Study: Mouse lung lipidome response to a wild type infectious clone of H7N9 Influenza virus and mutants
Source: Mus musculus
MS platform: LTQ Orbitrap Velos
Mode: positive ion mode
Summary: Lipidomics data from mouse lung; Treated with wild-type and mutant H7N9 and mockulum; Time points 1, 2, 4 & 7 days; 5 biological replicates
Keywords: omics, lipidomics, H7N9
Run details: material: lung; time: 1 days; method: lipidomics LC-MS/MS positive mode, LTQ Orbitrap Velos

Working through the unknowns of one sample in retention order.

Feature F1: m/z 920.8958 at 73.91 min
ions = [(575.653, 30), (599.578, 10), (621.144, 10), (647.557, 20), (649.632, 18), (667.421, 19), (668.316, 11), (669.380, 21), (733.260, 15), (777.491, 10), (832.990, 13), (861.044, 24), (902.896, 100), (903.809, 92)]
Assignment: Tentative composition C59H118NO5+.

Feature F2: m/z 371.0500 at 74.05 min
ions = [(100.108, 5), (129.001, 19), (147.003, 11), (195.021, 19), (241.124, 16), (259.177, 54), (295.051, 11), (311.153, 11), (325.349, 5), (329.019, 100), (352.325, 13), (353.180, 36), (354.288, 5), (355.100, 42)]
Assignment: Reads as metal adduct ion. This scan alone may not settle the call. Confidence 0.58.

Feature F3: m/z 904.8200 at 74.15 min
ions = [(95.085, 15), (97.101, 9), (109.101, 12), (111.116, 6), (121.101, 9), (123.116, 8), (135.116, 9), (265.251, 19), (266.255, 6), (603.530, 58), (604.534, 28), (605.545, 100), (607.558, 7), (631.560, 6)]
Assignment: Tentative composition C57H108NO6+.

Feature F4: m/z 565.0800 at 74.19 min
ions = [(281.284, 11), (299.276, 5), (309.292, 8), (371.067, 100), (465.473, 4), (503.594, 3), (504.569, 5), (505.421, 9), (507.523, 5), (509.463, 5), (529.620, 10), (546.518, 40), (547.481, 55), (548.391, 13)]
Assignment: Tentatively dTDP-D-glucose, Cc1cn(C2CC(O)C(COP(=O)(O)OP(=O)(O)OC3OC(CO)C(O)C(O)C3O)O2)c(=O)[nH]c1=O or a related isomer (C16H26N2O16P2, [M+H]+).

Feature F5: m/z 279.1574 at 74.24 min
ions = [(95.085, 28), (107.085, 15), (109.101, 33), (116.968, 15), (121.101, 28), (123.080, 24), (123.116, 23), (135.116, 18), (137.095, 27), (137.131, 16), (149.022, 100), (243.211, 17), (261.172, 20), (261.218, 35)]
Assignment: Likely formula C16H22O4 ([M+H]+, ion C16H23O4+). Class: Benzene and substituted derivatives. Confidence 0.94.
Fragment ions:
- 95.085 C7H11+
- 107.085 C8H11+
- 109.101 C8H13+
- 121.101 C9H13+
- 123.080 C8H11O+
- 123.116 C9H15+
- 135.116 C10H15+
- 137.095 C9H13O+
- 137.131 C10H17+
- 149.022 C8H5O3+
Possible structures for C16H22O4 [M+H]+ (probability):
- 0.20 Dibutyl phthalate, CCCCOC(=O)c1ccccc1C(=O)OCCCC
- 0.11 Diisobutyl phthalate, CC(C)COC(=O)c1ccccc1C(=O)OCC(C)C
- 0.06 MEHP, CCCCC(CC)COC(=O)c1ccccc1C(=O)O
- 0.04 Octyl hydrogen phthalate, CCCCCCCCOC(=O)c1ccccc1C(=O)O
- 0.59 none of these

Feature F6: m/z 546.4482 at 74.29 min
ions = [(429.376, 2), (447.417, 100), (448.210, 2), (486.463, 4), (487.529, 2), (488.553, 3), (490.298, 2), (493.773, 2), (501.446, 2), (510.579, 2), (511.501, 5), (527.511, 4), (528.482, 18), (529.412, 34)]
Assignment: Tentative composition C34H60NO4+. This scan alone may not settle the call. Confidence 0.77.
Fragment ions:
- 447.417 C30H55O2+ (C4H5NO2 lost)

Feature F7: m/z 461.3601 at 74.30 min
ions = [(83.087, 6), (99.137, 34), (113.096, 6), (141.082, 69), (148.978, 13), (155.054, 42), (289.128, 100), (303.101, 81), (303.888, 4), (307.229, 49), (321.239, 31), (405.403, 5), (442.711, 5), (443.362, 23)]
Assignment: The ion is C29H49O4+. This scan alone may not settle the call. Much of the strong signal is not assigned to this ion.

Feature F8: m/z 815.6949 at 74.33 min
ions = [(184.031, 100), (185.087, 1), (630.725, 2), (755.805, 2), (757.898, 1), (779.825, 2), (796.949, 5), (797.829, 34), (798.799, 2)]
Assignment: The ion is C47H96N2O6P+. This scan alone may not settle the call. Confidence 0.94.
